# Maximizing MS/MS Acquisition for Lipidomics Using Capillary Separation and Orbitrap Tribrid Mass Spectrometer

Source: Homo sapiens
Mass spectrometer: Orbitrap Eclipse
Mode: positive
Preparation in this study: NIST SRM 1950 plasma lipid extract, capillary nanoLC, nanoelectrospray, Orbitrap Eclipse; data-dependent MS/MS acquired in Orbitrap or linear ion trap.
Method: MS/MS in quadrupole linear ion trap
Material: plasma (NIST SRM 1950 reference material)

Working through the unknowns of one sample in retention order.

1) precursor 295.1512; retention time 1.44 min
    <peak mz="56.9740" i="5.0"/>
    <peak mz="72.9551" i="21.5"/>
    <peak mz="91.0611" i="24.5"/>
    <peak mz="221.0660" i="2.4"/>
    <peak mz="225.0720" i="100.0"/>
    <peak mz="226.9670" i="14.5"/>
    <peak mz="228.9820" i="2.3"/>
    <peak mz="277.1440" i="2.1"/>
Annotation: No confident match or formula.

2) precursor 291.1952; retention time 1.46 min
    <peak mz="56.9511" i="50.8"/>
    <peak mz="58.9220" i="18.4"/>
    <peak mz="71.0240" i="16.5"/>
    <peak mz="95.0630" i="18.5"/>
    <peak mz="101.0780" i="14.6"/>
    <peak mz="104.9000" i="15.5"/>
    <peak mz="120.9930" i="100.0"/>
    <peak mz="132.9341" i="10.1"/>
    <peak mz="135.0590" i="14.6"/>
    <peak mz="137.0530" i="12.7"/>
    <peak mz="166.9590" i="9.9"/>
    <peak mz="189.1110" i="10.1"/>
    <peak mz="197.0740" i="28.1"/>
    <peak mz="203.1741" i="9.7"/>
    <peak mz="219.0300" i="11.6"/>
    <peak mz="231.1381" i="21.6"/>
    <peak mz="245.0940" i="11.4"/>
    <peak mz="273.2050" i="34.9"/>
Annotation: Not annotated.

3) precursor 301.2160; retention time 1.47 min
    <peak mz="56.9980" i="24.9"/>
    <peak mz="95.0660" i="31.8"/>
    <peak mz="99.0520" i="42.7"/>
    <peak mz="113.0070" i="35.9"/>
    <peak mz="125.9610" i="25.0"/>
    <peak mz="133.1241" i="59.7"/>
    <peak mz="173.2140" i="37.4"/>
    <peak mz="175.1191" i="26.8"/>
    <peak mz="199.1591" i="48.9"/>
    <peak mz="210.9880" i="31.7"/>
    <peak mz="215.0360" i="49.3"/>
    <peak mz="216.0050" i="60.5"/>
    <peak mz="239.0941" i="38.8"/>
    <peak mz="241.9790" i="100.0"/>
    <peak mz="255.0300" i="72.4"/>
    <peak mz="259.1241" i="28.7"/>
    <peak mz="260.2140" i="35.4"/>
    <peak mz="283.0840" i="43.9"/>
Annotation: Ion formula probably C20H29O2+. Much of the strong signal is not assigned to this ion.

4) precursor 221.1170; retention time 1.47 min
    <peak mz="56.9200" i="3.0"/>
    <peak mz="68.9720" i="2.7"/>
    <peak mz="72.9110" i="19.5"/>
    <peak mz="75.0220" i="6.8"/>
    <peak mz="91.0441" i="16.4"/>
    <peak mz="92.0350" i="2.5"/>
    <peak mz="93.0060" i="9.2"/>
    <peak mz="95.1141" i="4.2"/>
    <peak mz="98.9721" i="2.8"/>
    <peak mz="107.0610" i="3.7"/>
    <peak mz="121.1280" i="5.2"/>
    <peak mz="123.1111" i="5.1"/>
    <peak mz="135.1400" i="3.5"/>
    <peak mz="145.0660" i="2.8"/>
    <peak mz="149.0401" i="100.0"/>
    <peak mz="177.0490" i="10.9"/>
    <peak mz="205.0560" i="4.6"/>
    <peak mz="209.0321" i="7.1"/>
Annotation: Ion formula probably C13H17O3+. A better scan would help confirm this. Much of the strong signal is not assigned to this ion.

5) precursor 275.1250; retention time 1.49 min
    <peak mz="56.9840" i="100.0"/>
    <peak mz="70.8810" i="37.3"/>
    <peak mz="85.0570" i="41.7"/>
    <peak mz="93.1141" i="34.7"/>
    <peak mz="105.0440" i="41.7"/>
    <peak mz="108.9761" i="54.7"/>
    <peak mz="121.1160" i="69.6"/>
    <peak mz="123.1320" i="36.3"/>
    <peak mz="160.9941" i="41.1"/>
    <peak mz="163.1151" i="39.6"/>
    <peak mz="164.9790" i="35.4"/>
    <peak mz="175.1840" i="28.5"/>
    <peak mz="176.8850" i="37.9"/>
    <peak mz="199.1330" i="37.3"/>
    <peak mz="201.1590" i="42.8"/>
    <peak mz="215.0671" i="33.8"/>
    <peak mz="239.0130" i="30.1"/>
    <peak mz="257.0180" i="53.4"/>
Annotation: Unassigned.

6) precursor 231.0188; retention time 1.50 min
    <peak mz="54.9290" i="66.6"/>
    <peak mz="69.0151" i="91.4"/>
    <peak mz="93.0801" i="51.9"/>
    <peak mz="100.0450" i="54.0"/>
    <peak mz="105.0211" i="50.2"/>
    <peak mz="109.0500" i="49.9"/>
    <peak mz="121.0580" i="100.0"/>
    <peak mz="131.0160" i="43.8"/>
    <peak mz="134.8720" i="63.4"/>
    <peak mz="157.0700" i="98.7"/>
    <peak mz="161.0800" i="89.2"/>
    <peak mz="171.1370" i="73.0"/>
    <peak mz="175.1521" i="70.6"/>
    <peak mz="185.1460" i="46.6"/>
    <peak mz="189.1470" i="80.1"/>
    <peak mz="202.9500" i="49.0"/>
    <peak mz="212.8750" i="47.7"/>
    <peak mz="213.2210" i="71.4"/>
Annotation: No confident match or formula.

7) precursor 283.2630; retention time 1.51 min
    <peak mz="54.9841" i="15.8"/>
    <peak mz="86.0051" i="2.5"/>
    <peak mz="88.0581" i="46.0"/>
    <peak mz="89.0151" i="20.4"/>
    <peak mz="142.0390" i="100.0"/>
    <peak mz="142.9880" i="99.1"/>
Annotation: Ion formula probably C18H35O2+. Much of the strong signal is not assigned to this ion.

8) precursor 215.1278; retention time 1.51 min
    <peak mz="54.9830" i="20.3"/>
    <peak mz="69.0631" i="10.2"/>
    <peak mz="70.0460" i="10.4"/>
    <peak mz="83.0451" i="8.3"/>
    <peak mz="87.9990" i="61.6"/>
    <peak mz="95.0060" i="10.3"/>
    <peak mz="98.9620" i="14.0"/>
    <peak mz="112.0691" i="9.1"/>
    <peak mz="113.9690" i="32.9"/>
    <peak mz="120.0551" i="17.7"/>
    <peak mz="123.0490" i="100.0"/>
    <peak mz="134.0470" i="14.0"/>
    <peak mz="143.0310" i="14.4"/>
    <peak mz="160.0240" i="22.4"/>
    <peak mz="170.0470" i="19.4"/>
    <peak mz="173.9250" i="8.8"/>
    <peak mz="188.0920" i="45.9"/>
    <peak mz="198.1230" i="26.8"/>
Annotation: Unassigned.

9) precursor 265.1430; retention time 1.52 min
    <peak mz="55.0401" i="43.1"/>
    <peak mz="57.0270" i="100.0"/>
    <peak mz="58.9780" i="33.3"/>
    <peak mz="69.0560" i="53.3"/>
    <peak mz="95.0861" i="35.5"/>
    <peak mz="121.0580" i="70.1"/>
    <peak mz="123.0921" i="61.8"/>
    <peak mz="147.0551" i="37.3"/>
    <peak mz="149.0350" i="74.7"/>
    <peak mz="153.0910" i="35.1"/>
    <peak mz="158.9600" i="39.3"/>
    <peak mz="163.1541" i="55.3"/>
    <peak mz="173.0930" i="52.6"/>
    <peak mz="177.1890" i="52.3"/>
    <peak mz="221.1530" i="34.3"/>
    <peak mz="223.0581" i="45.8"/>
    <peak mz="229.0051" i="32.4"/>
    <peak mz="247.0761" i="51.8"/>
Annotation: Neutral losses: CO2 to 221.1530.

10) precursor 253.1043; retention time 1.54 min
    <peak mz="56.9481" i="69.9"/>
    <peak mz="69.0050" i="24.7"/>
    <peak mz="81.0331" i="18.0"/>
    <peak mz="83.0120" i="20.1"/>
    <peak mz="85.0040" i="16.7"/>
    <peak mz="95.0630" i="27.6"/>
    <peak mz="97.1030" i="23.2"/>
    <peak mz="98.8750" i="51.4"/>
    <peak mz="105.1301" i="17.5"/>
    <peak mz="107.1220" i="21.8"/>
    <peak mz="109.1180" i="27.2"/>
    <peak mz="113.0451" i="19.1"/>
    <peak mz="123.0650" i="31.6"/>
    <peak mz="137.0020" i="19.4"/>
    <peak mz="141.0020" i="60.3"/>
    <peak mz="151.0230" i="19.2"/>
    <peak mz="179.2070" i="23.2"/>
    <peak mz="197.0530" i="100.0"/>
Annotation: Unknown.

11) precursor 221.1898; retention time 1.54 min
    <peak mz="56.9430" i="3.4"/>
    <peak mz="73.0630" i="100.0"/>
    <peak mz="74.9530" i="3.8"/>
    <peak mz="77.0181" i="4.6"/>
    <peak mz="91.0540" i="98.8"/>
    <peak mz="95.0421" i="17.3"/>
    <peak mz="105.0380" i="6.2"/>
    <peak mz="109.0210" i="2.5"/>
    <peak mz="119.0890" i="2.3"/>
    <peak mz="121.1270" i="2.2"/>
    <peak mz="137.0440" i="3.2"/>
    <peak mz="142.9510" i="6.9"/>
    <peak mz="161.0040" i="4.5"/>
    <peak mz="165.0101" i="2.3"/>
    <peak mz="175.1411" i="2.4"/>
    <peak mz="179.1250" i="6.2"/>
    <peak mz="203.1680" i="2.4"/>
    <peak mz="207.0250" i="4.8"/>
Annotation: Ion formula probably C15H25O+.

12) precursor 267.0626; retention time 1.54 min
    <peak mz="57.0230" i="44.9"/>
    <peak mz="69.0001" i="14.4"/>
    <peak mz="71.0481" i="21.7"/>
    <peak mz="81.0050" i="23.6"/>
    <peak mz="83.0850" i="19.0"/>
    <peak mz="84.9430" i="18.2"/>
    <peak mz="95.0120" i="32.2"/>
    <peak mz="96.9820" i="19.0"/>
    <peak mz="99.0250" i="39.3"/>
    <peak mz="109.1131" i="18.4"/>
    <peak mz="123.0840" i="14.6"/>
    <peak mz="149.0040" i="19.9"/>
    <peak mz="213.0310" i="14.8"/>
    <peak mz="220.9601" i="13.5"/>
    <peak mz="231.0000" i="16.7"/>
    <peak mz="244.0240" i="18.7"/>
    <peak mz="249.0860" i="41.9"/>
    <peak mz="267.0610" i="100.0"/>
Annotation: Neutral losses: 3 H2O to 213.0310.

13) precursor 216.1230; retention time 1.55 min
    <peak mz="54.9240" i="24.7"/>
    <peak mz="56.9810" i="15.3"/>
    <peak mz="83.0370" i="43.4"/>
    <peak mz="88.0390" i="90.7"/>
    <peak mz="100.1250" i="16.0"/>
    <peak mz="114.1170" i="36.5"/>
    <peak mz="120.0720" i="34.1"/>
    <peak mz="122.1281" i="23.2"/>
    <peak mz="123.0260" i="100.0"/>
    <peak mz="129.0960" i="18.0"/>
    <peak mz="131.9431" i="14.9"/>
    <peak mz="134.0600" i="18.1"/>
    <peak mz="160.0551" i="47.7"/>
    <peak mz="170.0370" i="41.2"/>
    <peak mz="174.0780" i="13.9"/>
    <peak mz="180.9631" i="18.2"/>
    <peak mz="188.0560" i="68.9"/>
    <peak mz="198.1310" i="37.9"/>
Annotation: Ion C10H18NO4+, likely [M+H]+ of C10H17NO4; structure open. Much of the strong signal is not assigned to this ion.

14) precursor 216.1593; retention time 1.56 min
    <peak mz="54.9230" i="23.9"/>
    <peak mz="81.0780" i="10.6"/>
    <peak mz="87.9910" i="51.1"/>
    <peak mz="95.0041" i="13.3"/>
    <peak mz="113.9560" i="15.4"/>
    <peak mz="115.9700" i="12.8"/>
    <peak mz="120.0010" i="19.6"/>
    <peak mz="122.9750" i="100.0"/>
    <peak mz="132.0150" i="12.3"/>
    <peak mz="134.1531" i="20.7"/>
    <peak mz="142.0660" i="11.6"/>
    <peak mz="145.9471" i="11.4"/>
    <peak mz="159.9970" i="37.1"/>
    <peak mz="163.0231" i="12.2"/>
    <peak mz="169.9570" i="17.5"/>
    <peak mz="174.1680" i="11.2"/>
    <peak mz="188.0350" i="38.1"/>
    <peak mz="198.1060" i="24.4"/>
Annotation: Ion formula probably C11H22NO3+. Much of the strong signal is not assigned to this ion.

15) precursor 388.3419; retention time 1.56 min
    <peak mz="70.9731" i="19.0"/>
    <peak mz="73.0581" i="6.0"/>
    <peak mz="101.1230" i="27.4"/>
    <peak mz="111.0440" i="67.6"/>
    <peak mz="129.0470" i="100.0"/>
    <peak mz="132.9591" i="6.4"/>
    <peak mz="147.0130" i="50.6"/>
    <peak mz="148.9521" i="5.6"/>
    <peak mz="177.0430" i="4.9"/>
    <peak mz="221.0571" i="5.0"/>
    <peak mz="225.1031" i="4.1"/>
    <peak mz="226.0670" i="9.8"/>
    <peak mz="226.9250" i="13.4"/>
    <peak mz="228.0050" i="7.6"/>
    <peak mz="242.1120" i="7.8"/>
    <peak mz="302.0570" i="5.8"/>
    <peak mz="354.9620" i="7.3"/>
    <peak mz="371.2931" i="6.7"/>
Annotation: Ion formula probably C22H46NO4+. Much of the strong signal is not assigned to this ion.

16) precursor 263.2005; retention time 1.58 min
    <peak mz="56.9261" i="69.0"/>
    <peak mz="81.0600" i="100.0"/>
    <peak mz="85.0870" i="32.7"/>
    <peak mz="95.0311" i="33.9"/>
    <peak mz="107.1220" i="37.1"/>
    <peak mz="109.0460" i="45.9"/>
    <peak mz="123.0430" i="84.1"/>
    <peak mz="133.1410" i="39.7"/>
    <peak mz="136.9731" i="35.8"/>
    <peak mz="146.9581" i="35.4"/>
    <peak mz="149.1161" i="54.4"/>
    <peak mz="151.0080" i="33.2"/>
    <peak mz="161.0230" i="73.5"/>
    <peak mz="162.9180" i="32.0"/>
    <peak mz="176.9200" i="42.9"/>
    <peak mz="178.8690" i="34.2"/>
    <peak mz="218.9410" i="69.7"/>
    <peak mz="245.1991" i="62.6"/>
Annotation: Ion formula probably C17H27O2+. Much of the strong signal is not assigned to this ion.

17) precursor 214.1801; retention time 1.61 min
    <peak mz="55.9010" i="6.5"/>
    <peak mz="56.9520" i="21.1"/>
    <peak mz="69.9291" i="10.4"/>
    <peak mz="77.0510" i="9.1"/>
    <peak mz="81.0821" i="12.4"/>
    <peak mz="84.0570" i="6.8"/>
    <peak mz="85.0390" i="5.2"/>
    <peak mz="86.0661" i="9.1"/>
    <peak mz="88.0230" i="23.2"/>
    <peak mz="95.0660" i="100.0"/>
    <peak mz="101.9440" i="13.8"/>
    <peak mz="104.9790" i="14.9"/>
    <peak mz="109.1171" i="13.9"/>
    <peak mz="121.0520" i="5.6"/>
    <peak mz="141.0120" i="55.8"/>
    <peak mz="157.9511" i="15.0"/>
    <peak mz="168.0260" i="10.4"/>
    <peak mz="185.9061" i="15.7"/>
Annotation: Ion formula probably C12H24NO2+. Much of the strong signal is not assigned to this ion.

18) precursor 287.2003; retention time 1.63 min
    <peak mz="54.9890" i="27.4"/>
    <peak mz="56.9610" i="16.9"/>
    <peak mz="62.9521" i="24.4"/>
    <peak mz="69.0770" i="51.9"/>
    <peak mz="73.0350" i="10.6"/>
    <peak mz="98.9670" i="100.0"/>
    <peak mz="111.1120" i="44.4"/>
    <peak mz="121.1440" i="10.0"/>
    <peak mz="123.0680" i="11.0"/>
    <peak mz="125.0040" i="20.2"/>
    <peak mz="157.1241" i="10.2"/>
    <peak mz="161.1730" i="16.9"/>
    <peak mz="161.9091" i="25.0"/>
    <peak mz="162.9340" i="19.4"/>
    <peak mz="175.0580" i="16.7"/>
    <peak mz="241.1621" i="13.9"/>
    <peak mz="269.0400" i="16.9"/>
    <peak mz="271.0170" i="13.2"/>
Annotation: Ion formula probably C19H27O2+. A better scan would help confirm this. Much of the strong signal is not assigned to this ion.

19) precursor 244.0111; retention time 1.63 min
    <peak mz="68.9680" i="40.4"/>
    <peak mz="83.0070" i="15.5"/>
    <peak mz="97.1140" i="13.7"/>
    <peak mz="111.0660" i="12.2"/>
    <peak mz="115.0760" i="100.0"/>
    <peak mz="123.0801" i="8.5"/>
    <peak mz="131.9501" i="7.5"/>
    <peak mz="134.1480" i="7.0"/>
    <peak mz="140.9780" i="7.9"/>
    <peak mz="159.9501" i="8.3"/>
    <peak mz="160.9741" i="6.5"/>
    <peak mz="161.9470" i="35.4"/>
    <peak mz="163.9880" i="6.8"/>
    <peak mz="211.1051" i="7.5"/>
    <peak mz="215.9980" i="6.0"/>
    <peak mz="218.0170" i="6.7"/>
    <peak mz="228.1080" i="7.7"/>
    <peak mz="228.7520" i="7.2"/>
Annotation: No annotation.

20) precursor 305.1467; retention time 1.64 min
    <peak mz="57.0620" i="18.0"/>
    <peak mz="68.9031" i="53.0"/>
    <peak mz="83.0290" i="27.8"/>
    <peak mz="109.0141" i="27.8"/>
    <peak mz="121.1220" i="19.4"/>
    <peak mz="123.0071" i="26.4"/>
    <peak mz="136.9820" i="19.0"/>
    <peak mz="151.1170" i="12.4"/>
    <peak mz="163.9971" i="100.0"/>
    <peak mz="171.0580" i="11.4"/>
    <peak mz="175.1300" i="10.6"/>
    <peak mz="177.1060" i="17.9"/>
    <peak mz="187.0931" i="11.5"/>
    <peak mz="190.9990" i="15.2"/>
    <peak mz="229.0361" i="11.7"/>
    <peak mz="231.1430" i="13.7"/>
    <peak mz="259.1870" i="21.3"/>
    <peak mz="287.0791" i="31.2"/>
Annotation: Ion formula probably C14H22N2NaO4+. Another ion of the same compound would help confirm this.

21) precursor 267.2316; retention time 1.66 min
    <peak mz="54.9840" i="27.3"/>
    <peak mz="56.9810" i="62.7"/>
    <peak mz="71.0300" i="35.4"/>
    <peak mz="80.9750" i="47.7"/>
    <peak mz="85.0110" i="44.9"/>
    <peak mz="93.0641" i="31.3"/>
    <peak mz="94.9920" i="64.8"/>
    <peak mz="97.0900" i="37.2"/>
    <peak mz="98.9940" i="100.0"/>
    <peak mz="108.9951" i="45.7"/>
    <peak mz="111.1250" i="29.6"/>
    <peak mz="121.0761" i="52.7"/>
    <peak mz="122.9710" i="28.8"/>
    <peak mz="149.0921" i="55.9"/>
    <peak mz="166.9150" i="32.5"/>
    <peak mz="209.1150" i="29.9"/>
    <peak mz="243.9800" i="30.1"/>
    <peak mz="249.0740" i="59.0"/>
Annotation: Not annotated.

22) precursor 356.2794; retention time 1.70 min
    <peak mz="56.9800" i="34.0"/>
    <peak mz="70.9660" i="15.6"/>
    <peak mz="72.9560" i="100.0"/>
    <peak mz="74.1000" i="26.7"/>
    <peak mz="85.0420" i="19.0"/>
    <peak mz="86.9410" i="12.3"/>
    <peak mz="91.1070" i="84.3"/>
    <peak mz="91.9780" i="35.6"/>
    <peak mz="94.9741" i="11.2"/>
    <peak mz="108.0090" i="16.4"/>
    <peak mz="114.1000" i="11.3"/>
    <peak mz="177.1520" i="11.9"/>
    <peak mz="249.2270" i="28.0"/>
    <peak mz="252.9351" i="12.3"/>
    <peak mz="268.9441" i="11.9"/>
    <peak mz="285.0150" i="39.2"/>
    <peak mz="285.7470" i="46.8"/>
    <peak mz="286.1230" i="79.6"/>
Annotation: Ion formula probably C20H38NO4+. Much of the strong signal is not assigned to this ion.

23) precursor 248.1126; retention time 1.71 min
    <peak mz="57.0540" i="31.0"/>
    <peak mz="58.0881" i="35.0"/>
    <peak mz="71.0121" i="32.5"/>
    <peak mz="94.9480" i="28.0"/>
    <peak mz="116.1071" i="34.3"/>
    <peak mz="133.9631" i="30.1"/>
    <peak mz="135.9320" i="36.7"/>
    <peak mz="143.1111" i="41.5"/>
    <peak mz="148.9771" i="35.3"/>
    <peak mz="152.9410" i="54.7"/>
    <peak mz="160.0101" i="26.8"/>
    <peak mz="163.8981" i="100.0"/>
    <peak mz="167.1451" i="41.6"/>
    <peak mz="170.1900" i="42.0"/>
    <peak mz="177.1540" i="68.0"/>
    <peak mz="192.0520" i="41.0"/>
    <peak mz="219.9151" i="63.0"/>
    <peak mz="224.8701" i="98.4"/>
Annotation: Unknown.

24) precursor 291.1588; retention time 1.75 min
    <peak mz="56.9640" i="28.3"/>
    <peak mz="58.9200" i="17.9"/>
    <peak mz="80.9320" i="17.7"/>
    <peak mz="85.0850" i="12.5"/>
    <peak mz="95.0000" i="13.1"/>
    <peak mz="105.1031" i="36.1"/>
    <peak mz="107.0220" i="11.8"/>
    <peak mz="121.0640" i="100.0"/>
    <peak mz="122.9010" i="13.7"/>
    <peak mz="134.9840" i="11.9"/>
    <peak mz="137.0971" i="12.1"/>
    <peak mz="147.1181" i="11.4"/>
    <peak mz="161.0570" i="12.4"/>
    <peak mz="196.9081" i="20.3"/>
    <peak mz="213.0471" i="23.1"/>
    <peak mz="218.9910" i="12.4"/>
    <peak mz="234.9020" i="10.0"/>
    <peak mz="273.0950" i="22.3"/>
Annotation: Ion formula probably C17H23O4+.

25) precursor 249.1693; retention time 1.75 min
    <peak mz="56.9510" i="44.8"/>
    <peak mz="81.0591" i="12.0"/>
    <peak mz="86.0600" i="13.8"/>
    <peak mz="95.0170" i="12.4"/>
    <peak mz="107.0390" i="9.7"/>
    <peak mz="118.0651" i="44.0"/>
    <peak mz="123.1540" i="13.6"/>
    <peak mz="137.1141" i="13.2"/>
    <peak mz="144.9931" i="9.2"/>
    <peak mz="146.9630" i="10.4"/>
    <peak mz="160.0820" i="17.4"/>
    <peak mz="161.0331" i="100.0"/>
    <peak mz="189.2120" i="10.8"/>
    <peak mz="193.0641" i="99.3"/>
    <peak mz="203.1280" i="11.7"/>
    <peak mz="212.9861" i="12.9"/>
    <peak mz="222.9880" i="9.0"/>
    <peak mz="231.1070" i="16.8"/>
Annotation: Neutral losses: C2H6O to 203.1280.
